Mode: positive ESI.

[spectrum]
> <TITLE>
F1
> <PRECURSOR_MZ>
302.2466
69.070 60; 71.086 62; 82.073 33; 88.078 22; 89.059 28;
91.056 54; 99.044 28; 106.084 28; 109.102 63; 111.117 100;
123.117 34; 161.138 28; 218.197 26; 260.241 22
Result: Composition C18H33NNaO+; not identified further. Another ion of the same compound would help confirm this. Some main peaks are unassigned, so the spectrum may be mixed. Observed at 9.8 min.

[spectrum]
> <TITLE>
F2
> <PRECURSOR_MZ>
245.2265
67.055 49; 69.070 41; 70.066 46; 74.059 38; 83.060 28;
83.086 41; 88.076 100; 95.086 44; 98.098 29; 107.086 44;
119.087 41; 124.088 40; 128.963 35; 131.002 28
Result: Low-mass fragments fit 119.087 C9H11+, 107.086 C8H11+, 95.086 C7H11+, 83.086 C6H11+, 69.070 C5H9+, 67.055 C5H7+. Observed at 9.8 min.

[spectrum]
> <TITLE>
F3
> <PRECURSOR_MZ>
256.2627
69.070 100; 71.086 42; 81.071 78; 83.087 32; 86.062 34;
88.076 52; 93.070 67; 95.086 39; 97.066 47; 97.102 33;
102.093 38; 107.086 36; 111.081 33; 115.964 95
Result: Ion formula probably C16H34NO+. A better scan would help confirm this. Some main peaks are unassigned, so the spectrum may be mixed. Observed at 9.8 min.

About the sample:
Sample origin: Penicillium camemberti
MS platform: impact
Run details: medium: cheese curd agar; treatment: monoculture (no partner); strain: SAM3
Study: Fungi IKproject pooledbiologicalreplicates MS2
Repository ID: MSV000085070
